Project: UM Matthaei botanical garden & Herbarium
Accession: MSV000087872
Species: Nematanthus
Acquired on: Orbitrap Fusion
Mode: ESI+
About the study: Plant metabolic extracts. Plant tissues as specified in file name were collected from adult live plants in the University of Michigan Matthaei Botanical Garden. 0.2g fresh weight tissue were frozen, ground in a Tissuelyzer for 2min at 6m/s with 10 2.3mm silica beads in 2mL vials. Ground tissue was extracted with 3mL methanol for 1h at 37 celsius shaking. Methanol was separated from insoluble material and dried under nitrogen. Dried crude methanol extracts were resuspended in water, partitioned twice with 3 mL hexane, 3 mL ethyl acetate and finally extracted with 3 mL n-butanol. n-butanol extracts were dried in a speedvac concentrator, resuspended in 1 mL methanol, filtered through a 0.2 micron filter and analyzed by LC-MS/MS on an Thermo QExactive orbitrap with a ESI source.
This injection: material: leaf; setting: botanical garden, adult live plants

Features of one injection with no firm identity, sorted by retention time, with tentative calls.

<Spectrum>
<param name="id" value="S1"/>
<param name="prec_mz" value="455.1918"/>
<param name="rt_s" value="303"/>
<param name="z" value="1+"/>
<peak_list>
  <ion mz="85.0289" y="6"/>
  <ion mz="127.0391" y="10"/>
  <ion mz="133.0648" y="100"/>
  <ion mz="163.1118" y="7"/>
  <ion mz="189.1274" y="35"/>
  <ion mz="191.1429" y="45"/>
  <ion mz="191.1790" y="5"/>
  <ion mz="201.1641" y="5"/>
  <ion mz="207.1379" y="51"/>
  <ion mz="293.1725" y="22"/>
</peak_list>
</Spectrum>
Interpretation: Ion formula probably C22H31O10+.
Peak assignments: m/z 207.1379 C13H19O2+; m/z 201.1641 C15H21+; m/z 191.1790 C14H23+; m/z 191.1429 C13H19O+; m/z 189.1274 C13H17O+; m/z 163.1118 C11H15O+; m/z 133.0648 C9H9O+; m/z 127.0391 C6H7O3+; m/z 85.0289 C4H5O2+

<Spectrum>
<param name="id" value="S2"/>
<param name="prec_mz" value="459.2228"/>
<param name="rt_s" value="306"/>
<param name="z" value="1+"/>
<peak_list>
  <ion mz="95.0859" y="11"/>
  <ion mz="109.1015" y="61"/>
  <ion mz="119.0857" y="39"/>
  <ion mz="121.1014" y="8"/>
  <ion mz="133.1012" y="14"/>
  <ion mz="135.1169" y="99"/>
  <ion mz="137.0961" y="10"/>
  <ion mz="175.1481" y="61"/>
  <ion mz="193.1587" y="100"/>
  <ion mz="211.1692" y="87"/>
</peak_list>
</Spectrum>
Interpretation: Tentatively CC1=CC(=O)CC(C)(C)C1CCC(C)OC1OC(COC(=O)CC(=O)O)C(O)C(O)C1O or a related isomer (C22H34O10, [M+H]+). Class: Fatty Acyls.
Peak assignments: m/z 211.1692 C13H23O2+; m/z 193.1587 C13H21O+; m/z 175.1481 C13H19+; m/z 137.0961 C9H13O+; m/z 135.1169 C10H15+; m/z 133.1012 C10H13+; m/z 121.1014 C9H13+; m/z 119.0857 C9H11+; m/z 109.1015 C8H13+; m/z 95.0859 C7H11+
Structure candidates for C22H34O10 [M+H]+, most likely first: CC1=CC(=O)CC(C)(C)C1CCC(C)OC1OC(COC(=O)CC(=O)O)C(O)C(O)C1O: 0.70; something else: 0.30

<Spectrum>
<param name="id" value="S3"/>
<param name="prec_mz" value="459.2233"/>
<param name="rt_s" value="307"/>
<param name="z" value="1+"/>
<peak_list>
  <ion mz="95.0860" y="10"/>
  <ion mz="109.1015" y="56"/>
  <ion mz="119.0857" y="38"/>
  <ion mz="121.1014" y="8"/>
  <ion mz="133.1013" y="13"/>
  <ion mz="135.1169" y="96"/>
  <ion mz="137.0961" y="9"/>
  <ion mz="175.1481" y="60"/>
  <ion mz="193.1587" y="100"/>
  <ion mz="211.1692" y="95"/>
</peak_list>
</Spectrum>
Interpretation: Tentatively CC1=CC(=O)CC(C)(C)C1CCC(C)OC1OC(COC(=O)CC(=O)O)C(O)C(O)C1O or a related isomer (C22H34O10, [M+H]+). Class: Fatty Acyls.
Peak assignments: m/z 211.1692 C13H23O2+; m/z 193.1587 C13H21O+; m/z 175.1481 C13H19+; m/z 137.0961 C9H13O+; m/z 135.1169 C10H15+; m/z 133.1013 C10H13+; m/z 121.1014 C9H13+; m/z 119.0857 C9H11+; m/z 109.1015 C8H13+; m/z 95.0860 C7H11+
Structure candidates for C22H34O10 [M+H]+, most likely first: CC1=CC(=O)CC(C)(C)C1CCC(C)OC1OC(COC(=O)CC(=O)O)C(O)C(O)C1O: 0.70; something else: 0.30

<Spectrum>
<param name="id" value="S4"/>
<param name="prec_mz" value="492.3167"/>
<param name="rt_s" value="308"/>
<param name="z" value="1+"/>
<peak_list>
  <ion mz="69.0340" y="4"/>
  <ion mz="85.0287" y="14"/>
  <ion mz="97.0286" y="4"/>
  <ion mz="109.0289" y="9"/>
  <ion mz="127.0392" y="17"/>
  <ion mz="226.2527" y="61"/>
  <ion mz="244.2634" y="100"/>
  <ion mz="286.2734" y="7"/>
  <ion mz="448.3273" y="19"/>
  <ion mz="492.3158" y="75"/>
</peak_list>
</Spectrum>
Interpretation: Ion formula probably C24H46NO9+.
Peak assignments: m/z 492.3158 C24H46NO9+ (precursor); m/z 448.3273 C23H46NO7+ loss of CO2; m/z 286.2734 C17H36NO2+; m/z 244.2634 C15H34NO+; m/z 226.2527 C15H32N+; m/z 127.0392 C6H7O3+; m/z 109.0289 C6H5O2+; m/z 97.0286 C5H5O2+; m/z 85.0287 C4H5O2+; m/z 69.0340 C4H5O+

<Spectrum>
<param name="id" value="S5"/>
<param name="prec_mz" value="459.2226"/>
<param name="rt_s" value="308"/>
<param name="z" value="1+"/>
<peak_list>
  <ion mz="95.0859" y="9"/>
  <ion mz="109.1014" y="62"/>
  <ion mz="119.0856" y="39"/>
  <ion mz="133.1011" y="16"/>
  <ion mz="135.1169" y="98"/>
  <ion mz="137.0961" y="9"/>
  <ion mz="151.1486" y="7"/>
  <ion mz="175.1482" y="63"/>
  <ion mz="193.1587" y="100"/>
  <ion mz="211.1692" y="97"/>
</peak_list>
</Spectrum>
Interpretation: Tentatively CC1=CC(=O)CC(C)(C)C1CCC(C)OC1OC(COC(=O)CC(=O)O)C(O)C(O)C1O or a related isomer (C22H34O10, [M+H]+). Class: Fatty Acyls.
Peak assignments: m/z 211.1692 C13H23O2+; m/z 193.1587 C13H21O+; m/z 175.1482 C13H19+; m/z 151.1486 C11H19+; m/z 137.0961 C9H13O+; m/z 135.1169 C10H15+; m/z 133.1011 C10H13+; m/z 119.0856 C9H11+; m/z 109.1014 C8H13+; m/z 95.0859 C7H11+
Structure candidates for C22H34O10 [M+H]+, most likely first: CC1=CC(=O)CC(C)(C)C1CCC(C)OC1OC(COC(=O)CC(=O)O)C(O)C(O)C1O: 0.70; something else: 0.30

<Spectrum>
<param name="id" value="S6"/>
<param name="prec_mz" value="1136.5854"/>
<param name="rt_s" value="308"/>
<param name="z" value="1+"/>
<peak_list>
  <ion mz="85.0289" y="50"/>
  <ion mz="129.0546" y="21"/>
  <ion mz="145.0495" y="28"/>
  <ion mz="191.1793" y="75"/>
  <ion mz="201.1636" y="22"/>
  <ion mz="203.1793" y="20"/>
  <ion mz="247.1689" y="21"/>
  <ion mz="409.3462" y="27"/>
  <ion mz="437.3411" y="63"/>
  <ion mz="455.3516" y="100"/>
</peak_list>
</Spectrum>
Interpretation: Tentatively Lablaboside B, CC1OC(OC2C(OC3C(OC4CCC5(C)C(CCC6(C)C5CC=C5C7CC(C)(C)CCC7(C(=O)OC7OC(CO)C(O)C(O)C7O)CCC56C)C4(C)CO)OC(C(=O)O)C(O)C3O)OC(CO)C(O)C2O)C(O)C(O)C1O or a related isomer (C54H86O24, [M+NH4]+). Class: Prenol lipids.
Peak assignments: m/z 455.3516 C30H47O3+; m/z 437.3411 C30H45O2+; m/z 409.3462 C29H45O+; m/z 247.1689 C16H23O2+; m/z 203.1793 C15H23+; m/z 201.1636 C15H21+; m/z 191.1793 C14H23+; m/z 145.0495 C6H9O4+; m/z 129.0546 C6H9O3+; m/z 85.0289 C4H5O2+

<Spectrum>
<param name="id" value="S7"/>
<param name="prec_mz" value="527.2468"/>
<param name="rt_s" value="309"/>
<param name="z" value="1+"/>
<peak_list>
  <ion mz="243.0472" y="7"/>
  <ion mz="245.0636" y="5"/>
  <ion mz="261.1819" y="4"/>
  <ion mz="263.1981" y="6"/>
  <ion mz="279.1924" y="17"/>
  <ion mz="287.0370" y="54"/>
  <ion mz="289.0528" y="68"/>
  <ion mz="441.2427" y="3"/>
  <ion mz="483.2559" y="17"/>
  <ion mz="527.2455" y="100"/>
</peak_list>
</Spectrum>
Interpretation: Likely formula C24H40O11 ([M+Na]+, ion C24H40NaO11+).
Peak assignments: m/z 527.2455 C24H40NaO11+ (precursor); m/z 483.2559 C23H40NaO9+ loss of CO2; m/z 289.0528 C9H14NaO9+; m/z 287.0370 C9H12NaO9+; m/z 279.1924 C15H28NaO3+; m/z 263.1981 C15H28NaO2+; m/z 261.1819 C15H26NaO2+; m/z 245.0636 C8H14NaO7+; m/z 243.0472 C8H12NaO7+

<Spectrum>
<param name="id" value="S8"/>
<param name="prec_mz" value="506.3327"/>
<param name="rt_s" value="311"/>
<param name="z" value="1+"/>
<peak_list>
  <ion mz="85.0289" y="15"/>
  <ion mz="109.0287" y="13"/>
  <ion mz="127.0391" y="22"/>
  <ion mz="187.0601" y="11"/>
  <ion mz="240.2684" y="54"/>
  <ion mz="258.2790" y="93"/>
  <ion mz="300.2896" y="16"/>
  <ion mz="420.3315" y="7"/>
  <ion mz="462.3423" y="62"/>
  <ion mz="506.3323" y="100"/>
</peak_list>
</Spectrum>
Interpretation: Ion formula probably C25H48NO9+.
Peak assignments: m/z 506.3323 C25H48NO9+ (precursor); m/z 462.3423 C24H48NO7+ loss of CO2; m/z 420.3315 C22H46NO6+ loss of C3H2O3; m/z 300.2896 C18H38NO2+; m/z 258.2790 C16H36NO+; m/z 240.2684 C16H34N+; m/z 187.0601 C8H11O5+; m/z 127.0391 C6H7O3+; m/z 109.0287 C6H5O2+; m/z 85.0289 C4H5O2+

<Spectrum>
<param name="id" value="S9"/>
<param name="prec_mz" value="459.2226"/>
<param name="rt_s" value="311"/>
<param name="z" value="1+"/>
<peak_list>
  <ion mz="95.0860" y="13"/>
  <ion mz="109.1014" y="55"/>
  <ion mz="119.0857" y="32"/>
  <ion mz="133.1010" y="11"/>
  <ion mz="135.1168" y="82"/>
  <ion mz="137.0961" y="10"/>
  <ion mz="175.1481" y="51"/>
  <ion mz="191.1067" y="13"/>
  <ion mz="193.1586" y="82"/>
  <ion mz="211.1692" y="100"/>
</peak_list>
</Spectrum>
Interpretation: Tentatively CC1=CC(=O)CC(C)(C)C1CCC(C)OC1OC(COC(=O)CC(=O)O)C(O)C(O)C1O or a related isomer (C22H34O10, [M+H]+). Class: Fatty Acyls.
Peak assignments: m/z 211.1692 C13H23O2+; m/z 193.1586 C13H21O+; m/z 191.1067 C12H15O2+; m/z 175.1481 C13H19+; m/z 137.0961 C9H13O+; m/z 135.1168 C10H15+; m/z 133.1010 C10H13+; m/z 119.0857 C9H11+; m/z 109.1014 C8H13+; m/z 95.0860 C7H11+
Structure candidates for C22H34O10 [M+H]+, most likely first: CC1=CC(=O)CC(C)(C)C1CCC(C)OC1OC(COC(=O)CC(=O)O)C(O)C(O)C1O: 0.70; something else: 0.30

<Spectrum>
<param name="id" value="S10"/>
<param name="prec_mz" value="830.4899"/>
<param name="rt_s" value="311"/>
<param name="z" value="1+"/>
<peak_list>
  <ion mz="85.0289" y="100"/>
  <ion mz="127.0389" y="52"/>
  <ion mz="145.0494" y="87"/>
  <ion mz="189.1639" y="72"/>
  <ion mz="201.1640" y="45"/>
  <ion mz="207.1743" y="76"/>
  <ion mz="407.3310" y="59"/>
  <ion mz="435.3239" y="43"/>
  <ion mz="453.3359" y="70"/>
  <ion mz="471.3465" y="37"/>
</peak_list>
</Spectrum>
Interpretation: Tentatively CC1(C)CCC2(C(=O)OC3OC(CO)C(O)C(O)C3OC3OC(CO)C(O)C(O)C3O)CCC3(C)C(=CCC4C5(C)CC(O)C(O)C(C)(C)C5CCC43C)C2C1O or a related isomer (C42H68O15, [M+NH4]+). Class: Prenol lipids.
Peak assignments: m/z 471.3465 C30H47O4+; m/z 453.3359 C30H45O3+; m/z 435.3239 C30H43O2+; m/z 407.3310 C29H43O+; m/z 207.1743 C14H23O+; m/z 201.1640 C15H21+; m/z 189.1639 C14H21+; m/z 145.0494 C6H9O4+; m/z 127.0389 C6H7O3+; m/z 85.0289 C4H5O2+
Structure candidates for C42H68O15 [M+NH4]+, most likely first: CC1(C)CCC2(C(=O)OC3OC(CO)C(O)C(O)C3OC3OC(CO)C(O)C(O)C3O)CCC3(C)C(=CCC4C5(C)CC(O)C(O)C(C)(C)C5CCC43C)C2C1O: 0.33; CC1(C)CCC2(C(=O)OC3OC(COC4OC(CO)C(O)C(O)C4O)C(O)C(O)C3O)CCC3(C)C(=CCC4C5(C)CC(O)C(O)C(C)(C)C5CCC43C)C2C1O: 0.03; something else: 0.64

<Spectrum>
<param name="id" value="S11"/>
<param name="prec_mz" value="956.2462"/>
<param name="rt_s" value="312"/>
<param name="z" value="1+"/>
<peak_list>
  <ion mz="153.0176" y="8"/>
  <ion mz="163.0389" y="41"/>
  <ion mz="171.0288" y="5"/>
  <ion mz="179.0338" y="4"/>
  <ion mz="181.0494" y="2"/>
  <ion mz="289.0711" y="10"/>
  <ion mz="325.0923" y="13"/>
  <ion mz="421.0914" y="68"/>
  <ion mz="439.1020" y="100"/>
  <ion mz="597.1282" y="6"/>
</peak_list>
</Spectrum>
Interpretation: Ion formula probably C44H46NO23+.
Peak assignments: m/z 597.1282 C22H29O19+; m/z 439.1020 C23H19O9+; m/z 421.0914 C23H17O8+; m/z 325.0923 C15H17O8+; m/z 289.0711 C15H13O6+; m/z 179.0338 C9H7O4+; m/z 171.0288 C7H7O5+; m/z 163.0389 C9H7O3+; m/z 153.0176 C7H5O4+

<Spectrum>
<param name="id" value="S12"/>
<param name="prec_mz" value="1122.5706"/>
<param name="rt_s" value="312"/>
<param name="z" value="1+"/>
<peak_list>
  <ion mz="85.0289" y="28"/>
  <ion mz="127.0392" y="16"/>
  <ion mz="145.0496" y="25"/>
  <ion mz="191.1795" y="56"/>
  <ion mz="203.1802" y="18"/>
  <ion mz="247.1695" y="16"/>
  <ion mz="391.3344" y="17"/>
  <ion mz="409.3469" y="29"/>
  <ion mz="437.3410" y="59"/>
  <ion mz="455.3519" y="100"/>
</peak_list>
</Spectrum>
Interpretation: Tentatively CC1(C)CCC2(C(=O)OC3OCC(O)C(OC4OC(CO)C(O)C(O)C4O)C3O)C(O)CC3(C)C(=CCC4C5(C)CCC(OC6OC(C(=O)O)C(O)C(O)C6OC6OC(CO)C(O)C(O)C6O)C(C)(C)C5CCC43C)C2C1 or a related isomer (C53H84O24, [M+NH4]+). Class: Prenol lipids.
Peak assignments: m/z 455.3519 C30H47O3+; m/z 437.3410 C30H45O2+; m/z 409.3469 C29H45O+; m/z 391.3344 C29H43+; m/z 247.1695 C16H23O2+; m/z 203.1802 C15H23+; m/z 191.1795 C14H23+; m/z 145.0496 C6H9O4+; m/z 127.0392 C6H7O3+; m/z 85.0289 C4H5O2+

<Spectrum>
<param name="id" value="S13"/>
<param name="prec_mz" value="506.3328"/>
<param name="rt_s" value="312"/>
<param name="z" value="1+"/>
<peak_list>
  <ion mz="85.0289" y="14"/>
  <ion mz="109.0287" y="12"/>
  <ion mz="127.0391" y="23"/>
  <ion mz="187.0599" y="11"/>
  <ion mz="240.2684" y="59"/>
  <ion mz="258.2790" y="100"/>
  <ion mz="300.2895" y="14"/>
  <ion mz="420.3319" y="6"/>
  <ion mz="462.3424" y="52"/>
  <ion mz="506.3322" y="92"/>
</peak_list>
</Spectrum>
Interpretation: Ion formula probably C25H48NO9+.
Peak assignments: m/z 506.3322 C25H48NO9+ (precursor); m/z 462.3424 C24H48NO7+ loss of CO2; m/z 420.3319 C22H46NO6+ loss of C3H2O3; m/z 300.2895 C18H38NO2+; m/z 258.2790 C16H36NO+; m/z 240.2684 C16H34N+; m/z 187.0599 C8H11O5+; m/z 127.0391 C6H7O3+; m/z 109.0287 C6H5O2+; m/z 85.0289 C4H5O2+

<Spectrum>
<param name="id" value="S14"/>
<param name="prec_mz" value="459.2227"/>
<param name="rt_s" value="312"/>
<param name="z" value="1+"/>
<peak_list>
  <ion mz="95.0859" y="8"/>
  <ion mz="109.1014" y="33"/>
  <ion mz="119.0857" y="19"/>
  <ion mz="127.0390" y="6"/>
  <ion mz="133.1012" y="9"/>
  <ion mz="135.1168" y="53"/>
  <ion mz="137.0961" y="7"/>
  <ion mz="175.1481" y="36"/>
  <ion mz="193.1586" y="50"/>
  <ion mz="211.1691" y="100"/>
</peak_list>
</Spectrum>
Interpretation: Tentatively CC1=CC(=O)CC(C)(C)C1CCC(C)OC1OC(COC(=O)CC(=O)O)C(O)C(O)C1O or a related isomer (C22H34O10, [M+H]+). Class: Fatty Acyls.
Peak assignments: m/z 211.1691 C13H23O2+; m/z 193.1586 C13H21O+; m/z 175.1481 C13H19+; m/z 137.0961 C9H13O+; m/z 135.1168 C10H15+; m/z 133.1012 C10H13+; m/z 127.0390 C6H7O3+; m/z 119.0857 C9H11+; m/z 109.1014 C8H13+; m/z 95.0859 C7H11+
Structure candidates for C22H34O10 [M+H]+, most likely first: CC1=CC(=O)CC(C)(C)C1CCC(C)OC1OC(COC(=O)CC(=O)O)C(O)C(O)C1O: 0.70; something else: 0.30

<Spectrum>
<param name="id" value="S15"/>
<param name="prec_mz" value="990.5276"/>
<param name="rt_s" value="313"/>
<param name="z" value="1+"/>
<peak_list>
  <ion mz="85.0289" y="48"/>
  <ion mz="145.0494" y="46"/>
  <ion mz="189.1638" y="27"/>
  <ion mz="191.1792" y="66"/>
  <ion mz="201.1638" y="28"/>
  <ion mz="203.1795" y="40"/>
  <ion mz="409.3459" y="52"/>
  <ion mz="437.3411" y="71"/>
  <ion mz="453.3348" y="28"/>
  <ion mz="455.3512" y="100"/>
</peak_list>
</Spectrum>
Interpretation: Tentatively CC1(C)CCC2(C(=O)OC3OC(CO)C(O)C(O)C3O)CCC3(C)C(=CCC4C5(C)CCC(OC6OC(C(=O)O)C(O)C(O)C6OC6OC(CO)C(O)C(O)C6O)C(C)(CO)C5CCC43C)C2C1 or a related isomer (C48H76O20, [M+NH4]+). Class: Prenol lipids.
Peak assignments: m/z 455.3512 C30H47O3+; m/z 453.3348 C30H45O3+; m/z 437.3411 C30H45O2+; m/z 409.3459 C29H45O+; m/z 203.1795 C15H23+; m/z 201.1638 C15H21+; m/z 191.1792 C14H23+; m/z 189.1638 C14H21+; m/z 145.0494 C6H9O4+; m/z 85.0289 C4H5O2+
Structure candidates for C48H76O20 [M+NH4]+, most likely first: CC1(C)CCC2(C(=O)OC3OC(CO)C(O)C(O)C3O)CCC3(C)C(=CCC4C5(C)CCC(OC6OC(C(=O)O)C(O)C(O)C6OC6OC(CO)C(O)C(O)C6O)C(C)(CO)C5CCC43C)C2C1: 0.10; CC1(C)CCC2(C(=O)OC3OC(CO)C(O)C(O)C3O)CCC3(C)C(=CCC4C5(C)CCC(OC6OC(C(=O)O)C(O)C(OC7OC(CO)C(O)C(O)C7O)C6O)C(C)(CO)C5CCC43C)C2C1: 0.03; something else: 0.87

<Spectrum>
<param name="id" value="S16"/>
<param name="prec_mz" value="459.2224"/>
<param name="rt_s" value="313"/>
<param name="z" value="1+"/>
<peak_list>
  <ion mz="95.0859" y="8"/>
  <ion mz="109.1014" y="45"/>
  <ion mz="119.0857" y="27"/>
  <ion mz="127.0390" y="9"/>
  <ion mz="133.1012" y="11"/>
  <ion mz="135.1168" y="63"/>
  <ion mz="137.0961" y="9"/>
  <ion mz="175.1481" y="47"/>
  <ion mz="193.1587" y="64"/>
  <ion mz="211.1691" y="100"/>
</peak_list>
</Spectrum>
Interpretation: Tentatively CC1=CC(=O)CC(C)(C)C1CCC(C)OC1OC(COC(=O)CC(=O)O)C(O)C(O)C1O or a related isomer (C22H34O10, [M+H]+). Class: Fatty Acyls.
Peak assignments: m/z 211.1691 C13H23O2+; m/z 193.1587 C13H21O+; m/z 175.1481 C13H19+; m/z 137.0961 C9H13O+; m/z 135.1168 C10H15+; m/z 133.1012 C10H13+; m/z 127.0390 C6H7O3+; m/z 119.0857 C9H11+; m/z 109.1014 C8H13+; m/z 95.0859 C7H11+
Structure candidates for C22H34O10 [M+H]+, most likely first: CC1=CC(=O)CC(C)(C)C1CCC(C)OC1OC(COC(=O)CC(=O)O)C(O)C(O)C1O: 0.70; something else: 0.30

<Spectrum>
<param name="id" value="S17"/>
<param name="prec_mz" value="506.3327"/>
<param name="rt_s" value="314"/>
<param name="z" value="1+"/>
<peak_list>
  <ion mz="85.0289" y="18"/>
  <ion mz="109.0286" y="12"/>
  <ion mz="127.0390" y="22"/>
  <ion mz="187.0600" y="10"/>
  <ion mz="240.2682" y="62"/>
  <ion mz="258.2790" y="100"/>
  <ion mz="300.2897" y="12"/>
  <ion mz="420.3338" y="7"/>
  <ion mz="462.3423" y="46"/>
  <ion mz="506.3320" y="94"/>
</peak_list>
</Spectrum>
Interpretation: Ion formula probably C25H48NO9+.
Peak assignments: m/z 506.3320 C25H48NO9+ (precursor); m/z 462.3423 C24H48NO7+ loss of CO2; m/z 300.2897 C18H38NO2+; m/z 258.2790 C16H36NO+; m/z 240.2682 C16H34N+; m/z 187.0600 C8H11O5+; m/z 127.0390 C6H7O3+; m/z 109.0286 C6H5O2+; m/z 85.0289 C4H5O2+

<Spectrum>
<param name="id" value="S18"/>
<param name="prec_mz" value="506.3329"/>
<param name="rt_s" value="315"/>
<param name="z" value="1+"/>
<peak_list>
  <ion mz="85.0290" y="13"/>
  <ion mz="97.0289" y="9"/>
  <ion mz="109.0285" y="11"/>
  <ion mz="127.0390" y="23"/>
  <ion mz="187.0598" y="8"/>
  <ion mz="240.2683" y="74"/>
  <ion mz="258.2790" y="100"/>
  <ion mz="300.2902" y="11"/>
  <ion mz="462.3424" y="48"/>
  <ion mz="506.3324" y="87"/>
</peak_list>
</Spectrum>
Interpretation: Ion formula probably C25H48NO9+.
Peak assignments: m/z 506.3324 C25H48NO9+ (precursor); m/z 462.3424 C24H48NO7+ loss of CO2; m/z 300.2902 C18H38NO2+; m/z 258.2790 C16H36NO+; m/z 240.2683 C16H34N+; m/z 187.0598 C8H11O5+; m/z 127.0390 C6H7O3+; m/z 109.0285 C6H5O2+; m/z 97.0289 C5H5O2+; m/z 85.0290 C4H5O2+

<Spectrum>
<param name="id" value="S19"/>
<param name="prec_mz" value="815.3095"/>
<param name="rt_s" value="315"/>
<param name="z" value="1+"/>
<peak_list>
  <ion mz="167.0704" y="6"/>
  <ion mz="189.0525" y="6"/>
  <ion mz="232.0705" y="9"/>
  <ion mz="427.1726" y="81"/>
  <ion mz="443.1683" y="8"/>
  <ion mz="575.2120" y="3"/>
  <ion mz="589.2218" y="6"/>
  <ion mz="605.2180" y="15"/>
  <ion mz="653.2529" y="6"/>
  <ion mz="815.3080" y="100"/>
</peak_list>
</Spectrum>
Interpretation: Ion formula probably C39H52NaO17+.
Peak assignments: m/z 815.3080 C39H52NaO17+ (precursor); m/z 605.2180 C28H38NaO13+; m/z 427.1726 C22H28NaO7+; m/z 232.0705 C11H13NaO4+•; m/z 189.0525 C9H10NaO3+; m/z 167.0704 C9H11O3+
Structure candidates for C39H52O17 [M+Na]+, most likely first: COc1cc(CCC(=O)OCC2OC(OCC(Cc3cc(OC)c(O)c(OC)c3)C(CO)Cc3cc(OC)c(O)c(OC)c3)C(O)C(O)C2O)cc(OC)c1O (in silico): 0.09; CC(=O)OC12COC1CC(O)C1(C)C(=O)C(OC(=O)CC(C)O)C3=C(C)C(O)CC(OC4OC(CO)C(O)C(O)C4O)(C(OC(=O)c4ccccc4)C21)C3(C)C (in silico): 0.03; something else: 0.88

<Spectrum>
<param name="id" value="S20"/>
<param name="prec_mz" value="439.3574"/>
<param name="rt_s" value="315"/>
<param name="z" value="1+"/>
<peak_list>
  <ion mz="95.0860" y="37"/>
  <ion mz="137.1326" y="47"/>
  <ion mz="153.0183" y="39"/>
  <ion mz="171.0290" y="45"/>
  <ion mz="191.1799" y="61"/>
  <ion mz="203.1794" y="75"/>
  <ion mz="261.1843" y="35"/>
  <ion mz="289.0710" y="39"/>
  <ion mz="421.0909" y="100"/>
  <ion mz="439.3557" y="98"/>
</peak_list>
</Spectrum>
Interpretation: Ion formula C30H47O2+; adduct and structure open. Class: Prenol lipids.
Peak assignments: m/z 439.3557 C30H47O2+ (precursor); m/z 261.1843 C17H25O2+ loss of C13H22; m/z 203.1794 C15H23+; m/z 191.1799 C14H23+; m/z 137.1326 C10H17+; m/z 95.0860 C7H11+

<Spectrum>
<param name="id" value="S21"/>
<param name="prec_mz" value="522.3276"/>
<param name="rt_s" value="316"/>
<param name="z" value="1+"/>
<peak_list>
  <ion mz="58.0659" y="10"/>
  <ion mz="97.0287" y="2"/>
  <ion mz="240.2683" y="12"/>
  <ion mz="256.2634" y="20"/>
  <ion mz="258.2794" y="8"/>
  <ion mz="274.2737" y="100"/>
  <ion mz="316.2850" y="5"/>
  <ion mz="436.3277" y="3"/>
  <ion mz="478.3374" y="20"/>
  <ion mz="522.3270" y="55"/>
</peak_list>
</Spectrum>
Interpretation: Ion formula probably C25H48NO10+.
Peak assignments: m/z 522.3270 C25H48NO10+ (precursor); m/z 478.3374 C24H48NO8+ loss of CO2; m/z 316.2850 C18H38NO3+; m/z 274.2737 C16H36NO2+; m/z 258.2794 C16H36NO+; m/z 256.2634 C16H34NO+; m/z 240.2683 C16H34N+; m/z 58.0659 C3H8N+

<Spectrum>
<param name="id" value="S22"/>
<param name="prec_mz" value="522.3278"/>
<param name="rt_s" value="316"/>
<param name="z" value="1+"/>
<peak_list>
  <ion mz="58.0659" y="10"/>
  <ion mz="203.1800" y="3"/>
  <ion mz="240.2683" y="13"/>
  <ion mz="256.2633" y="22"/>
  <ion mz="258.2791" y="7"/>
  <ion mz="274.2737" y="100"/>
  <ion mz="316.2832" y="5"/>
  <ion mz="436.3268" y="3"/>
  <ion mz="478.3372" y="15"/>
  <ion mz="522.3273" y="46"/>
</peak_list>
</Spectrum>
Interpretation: Ion formula probably C25H48NO10+.
Peak assignments: m/z 522.3273 C25H48NO10+ (precursor); m/z 478.3372 C24H48NO8+ loss of CO2; m/z 274.2737 C16H36NO2+; m/z 258.2791 C16H36NO+; m/z 256.2633 C16H34NO+; m/z 240.2683 C16H34N+; m/z 58.0659 C3H8N+

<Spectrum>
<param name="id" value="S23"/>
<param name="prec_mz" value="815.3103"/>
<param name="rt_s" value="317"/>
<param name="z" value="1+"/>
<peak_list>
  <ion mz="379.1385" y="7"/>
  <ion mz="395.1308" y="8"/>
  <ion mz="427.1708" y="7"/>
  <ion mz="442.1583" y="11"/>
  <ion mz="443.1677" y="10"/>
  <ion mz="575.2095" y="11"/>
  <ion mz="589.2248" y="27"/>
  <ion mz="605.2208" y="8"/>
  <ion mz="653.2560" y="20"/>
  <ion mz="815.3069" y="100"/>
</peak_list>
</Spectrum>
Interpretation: Likely formula C39H52O17 ([M+Na]+, ion C39H52NaO17+). A better scan would help confirm this.
Peak assignments: m/z 815.3069 C39H52NaO17+ (precursor); m/z 653.2560 C33H42NaO12+ loss of C6H10O5; m/z 589.2248 C28H38NaO12+; m/z 575.2095 C27H36NaO12+; m/z 443.1677 C22H28NaO8+; m/z 442.1583 C22H27NaO8+•; m/z 427.1708 C31H23O2+; m/z 395.1308 C17H24NaO9+; m/z 379.1385 C19H23O8+

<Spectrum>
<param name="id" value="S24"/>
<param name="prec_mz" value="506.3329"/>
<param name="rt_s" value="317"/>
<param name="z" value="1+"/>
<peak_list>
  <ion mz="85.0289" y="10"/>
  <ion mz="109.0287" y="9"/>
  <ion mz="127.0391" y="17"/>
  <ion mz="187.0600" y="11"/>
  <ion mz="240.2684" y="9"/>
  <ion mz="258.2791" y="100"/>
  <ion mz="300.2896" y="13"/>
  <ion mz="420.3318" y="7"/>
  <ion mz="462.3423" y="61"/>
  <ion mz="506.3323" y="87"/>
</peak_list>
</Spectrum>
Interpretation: Ion formula probably C25H48NO9+.
Peak assignments: m/z 506.3323 C25H48NO9+ (precursor); m/z 462.3423 C24H48NO7+ loss of CO2; m/z 420.3318 C22H46NO6+ loss of C3H2O3; m/z 300.2896 C18H38NO2+; m/z 258.2791 C16H36NO+; m/z 240.2684 C16H34N+; m/z 187.0600 C8H11O5+; m/z 127.0391 C6H7O3+; m/z 109.0287 C6H5O2+; m/z 85.0289 C4H5O2+

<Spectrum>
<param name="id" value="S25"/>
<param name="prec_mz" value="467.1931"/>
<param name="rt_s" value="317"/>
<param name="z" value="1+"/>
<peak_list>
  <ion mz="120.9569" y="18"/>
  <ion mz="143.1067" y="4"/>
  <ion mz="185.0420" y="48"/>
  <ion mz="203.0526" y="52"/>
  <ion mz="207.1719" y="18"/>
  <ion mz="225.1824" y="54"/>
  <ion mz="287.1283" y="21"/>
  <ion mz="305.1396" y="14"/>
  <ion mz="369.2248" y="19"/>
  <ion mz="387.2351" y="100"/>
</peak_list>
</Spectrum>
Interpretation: Ion formula probably C23H31O10+. A better scan would help confirm this. Some main peaks are unassigned, so the spectrum may be mixed.

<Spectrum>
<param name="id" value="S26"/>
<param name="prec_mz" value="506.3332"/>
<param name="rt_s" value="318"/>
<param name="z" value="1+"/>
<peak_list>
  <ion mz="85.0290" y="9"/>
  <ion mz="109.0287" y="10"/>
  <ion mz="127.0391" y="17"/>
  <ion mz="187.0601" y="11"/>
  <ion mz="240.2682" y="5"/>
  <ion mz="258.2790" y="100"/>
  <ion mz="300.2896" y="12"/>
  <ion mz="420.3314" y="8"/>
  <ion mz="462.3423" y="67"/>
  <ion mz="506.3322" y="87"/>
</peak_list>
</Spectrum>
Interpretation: Ion formula probably C25H48NO9+.
Peak assignments: m/z 506.3322 C25H48NO9+ (precursor); m/z 462.3423 C24H48NO7+ loss of CO2; m/z 420.3314 C22H46NO6+ loss of C3H2O3; m/z 300.2896 C18H38NO2+; m/z 258.2790 C16H36NO+; m/z 240.2682 C16H34N+; m/z 187.0601 C8H11O5+; m/z 127.0391 C6H7O3+; m/z 109.0287 C6H5O2+; m/z 85.0290 C4H5O2+

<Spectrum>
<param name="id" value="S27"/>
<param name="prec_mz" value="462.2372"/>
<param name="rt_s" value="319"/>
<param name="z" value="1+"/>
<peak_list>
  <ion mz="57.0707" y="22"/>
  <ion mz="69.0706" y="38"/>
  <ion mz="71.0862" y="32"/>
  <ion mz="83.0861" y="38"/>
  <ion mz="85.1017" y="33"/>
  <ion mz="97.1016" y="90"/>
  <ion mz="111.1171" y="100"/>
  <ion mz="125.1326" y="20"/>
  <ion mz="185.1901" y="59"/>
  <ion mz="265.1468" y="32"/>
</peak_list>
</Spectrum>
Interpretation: By mass alone: 125.1326 C9H17+, 111.1171 C8H15+, 97.1016 C7H13+, 85.1017 C6H13+, 83.0861 C6H11+.

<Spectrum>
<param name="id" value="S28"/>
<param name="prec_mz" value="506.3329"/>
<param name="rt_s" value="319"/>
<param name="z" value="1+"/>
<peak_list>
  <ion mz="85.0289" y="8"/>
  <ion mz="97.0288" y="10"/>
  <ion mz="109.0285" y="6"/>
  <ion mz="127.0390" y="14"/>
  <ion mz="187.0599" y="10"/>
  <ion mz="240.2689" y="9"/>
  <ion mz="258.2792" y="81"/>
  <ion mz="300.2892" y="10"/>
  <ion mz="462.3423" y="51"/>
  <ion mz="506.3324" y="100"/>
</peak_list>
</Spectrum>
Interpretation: Ion formula probably C25H48NO9+.
Peak assignments: m/z 506.3324 C25H48NO9+ (precursor); m/z 462.3423 C24H48NO7+ loss of CO2; m/z 300.2892 C18H38NO2+; m/z 258.2792 C16H36NO+; m/z 240.2689 C16H34N+; m/z 187.0599 C8H11O5+; m/z 127.0390 C6H7O3+; m/z 109.0285 C6H5O2+; m/z 97.0288 C5H5O2+; m/z 85.0289 C4H5O2+

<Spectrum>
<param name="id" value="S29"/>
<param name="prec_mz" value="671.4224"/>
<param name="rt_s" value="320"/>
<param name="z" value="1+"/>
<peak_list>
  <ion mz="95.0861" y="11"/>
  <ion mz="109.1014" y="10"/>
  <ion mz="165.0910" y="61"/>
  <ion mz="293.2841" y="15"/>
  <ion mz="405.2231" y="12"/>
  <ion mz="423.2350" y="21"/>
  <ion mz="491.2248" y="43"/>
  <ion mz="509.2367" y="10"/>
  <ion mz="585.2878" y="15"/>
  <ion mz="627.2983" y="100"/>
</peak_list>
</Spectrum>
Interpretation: Ion formula C32H63O14+; adduct and structure open. A better scan would help confirm this.

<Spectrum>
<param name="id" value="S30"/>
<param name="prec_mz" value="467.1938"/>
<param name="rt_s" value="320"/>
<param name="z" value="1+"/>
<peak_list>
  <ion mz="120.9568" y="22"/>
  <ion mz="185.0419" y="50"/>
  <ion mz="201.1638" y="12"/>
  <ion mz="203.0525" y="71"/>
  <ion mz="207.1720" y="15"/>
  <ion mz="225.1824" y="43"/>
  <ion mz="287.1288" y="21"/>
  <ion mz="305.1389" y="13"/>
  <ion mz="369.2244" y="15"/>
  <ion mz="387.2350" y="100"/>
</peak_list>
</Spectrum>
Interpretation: Ranked ion formulas (unconfirmed): C18H38NaO8P2+, score 0.11.

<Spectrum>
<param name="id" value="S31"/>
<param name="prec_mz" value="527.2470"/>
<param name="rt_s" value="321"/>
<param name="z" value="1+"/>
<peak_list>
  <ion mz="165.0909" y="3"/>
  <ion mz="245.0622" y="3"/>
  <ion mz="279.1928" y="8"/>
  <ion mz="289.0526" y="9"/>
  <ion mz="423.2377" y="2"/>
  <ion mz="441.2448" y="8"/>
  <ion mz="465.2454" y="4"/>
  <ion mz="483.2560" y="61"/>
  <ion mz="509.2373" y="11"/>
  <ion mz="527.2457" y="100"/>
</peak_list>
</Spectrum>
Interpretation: Likely formula C24H40O11 ([M+Na]+, ion C24H40NaO11+).
Peak assignments: m/z 527.2457 C24H40NaO11+ (precursor); m/z 509.2373 C24H38NaO10+ loss of H2O; m/z 483.2560 C23H40NaO9+ loss of CO2; m/z 465.2454 C23H38NaO8+ loss of CH2O3; m/z 441.2448 C21H38NaO8+ loss of C3H2O3; m/z 289.0526 C9H14NaO9+; m/z 279.1928 C15H28NaO3+; m/z 245.0622 C8H14NaO7+; m/z 165.0909 C10H13O2+

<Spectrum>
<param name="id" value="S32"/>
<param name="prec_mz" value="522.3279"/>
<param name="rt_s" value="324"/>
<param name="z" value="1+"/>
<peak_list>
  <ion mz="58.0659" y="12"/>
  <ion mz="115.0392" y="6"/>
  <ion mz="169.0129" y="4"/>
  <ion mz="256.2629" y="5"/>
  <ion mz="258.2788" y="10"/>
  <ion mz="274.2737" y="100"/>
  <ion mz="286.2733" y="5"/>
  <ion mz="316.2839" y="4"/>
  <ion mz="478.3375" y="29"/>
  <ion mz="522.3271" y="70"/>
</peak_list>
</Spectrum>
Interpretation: Ion formula probably C25H48NO10+.
Peak assignments: m/z 522.3271 C25H48NO10+ (precursor); m/z 478.3375 C24H48NO8+ loss of CO2; m/z 316.2839 C18H38NO3+; m/z 286.2733 C17H36NO2+; m/z 274.2737 C16H36NO2+; m/z 258.2788 C16H36NO+; m/z 256.2629 C16H34NO+; m/z 169.0129 C7H5O5+; m/z 115.0392 C5H7O3+; m/z 58.0659 C3H8N+

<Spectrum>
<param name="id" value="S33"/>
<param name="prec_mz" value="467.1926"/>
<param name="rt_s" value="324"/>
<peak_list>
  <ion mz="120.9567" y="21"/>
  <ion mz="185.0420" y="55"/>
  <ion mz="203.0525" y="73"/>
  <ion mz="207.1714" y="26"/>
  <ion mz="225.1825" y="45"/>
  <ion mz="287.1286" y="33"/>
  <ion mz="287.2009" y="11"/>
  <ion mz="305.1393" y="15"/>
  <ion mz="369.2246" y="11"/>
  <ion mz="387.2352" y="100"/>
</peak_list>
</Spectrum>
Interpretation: Neutral losses: SO3 to 387.2352, C6H10O5 to 305.1393, C6H12O6 to 287.1286.

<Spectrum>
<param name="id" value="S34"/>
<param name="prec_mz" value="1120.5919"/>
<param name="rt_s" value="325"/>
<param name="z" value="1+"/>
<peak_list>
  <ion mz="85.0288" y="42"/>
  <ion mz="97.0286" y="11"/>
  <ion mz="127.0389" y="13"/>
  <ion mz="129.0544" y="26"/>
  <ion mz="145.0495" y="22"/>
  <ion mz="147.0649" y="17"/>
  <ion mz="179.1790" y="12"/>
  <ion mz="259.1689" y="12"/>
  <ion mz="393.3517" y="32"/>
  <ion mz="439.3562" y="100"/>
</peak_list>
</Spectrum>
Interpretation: Tentatively CC1OC(OC2C(CO)OC(OC(=O)C34CCC(C)(C)CC3C3=CCC5C6(C)CCC(OC7OC(C(=O)O)C(O)C(O)C7OC7OC(CO)C(O)C(O)C7O)C(C)(C)C6CCC5(C)C3(C)CC4)C(O)C2O)C(O)C(O)C1O or a related isomer (C54H86O23, [M+NH4]+). Class: Prenol lipids.
Peak assignments: m/z 439.3562 C30H47O2+; m/z 393.3517 C29H45+; m/z 259.1689 C17H23O2+; m/z 179.1790 C13H23+; m/z 147.0649 C6H11O4+; m/z 145.0495 C6H9O4+; m/z 129.0544 C6H9O3+; m/z 127.0389 C6H7O3+; m/z 97.0286 C5H5O2+; m/z 85.0288 C4H5O2+
Structure candidates for C54H86O23 [M+NH4]+, most likely first: Cyaonoside A, CC1OC(OC2C(O)C(C(=O)O)OC(OC3CCC4(C)C(CCC5(C)C4CC=C4C6CC(C)(C)CCC6(C(=O)OC6OC(CO)C(O)C(O)C6O)CCC45C)C3(C)C)C2OC2OC(CO)C(O)C(O)C2O)C(O)C(O)C1O: 0.21; CC1OC(OC2C(OC3C(OC4CCC5(C)C(CCC6(C)C5CC=C5C7CC(C)(C)CCC7(C(=O)OC7OC(CO)C(O)C(O)C7O)CCC56C)C4(C)C)OC(C(=O)O)C(O)C3O)OC(CO)C(O)C2O)C(O)C(O)C1O: 0.19; CC1OC(OC2C(O)C(CO)OC(OC3C(OC4CCC5(C)C(CCC6(C)C5CC=C5C7CC(C)(C)CCC7(C(=O)OC7OC(CO)C(O)C(O)C7O)CCC56C)C4(C)C)OC(C(=O)O)C(O)C3O)C2O)C(O)C(O)C1O: 0.09; CC1OC(OC2C(CO)OC(OC(=O)C34CCC(C)(C)CC3C3=CCC5C6(C)CCC(OC7OC(C(=O)O)C(O)C(O)C7OC7OC(CO)C(O)C(O)C7O)C(C)(C)C6CCC5(C)C3(C)CC4)C(O)C2O)C(O)C(O)C1O: 0.06; something else: 0.45
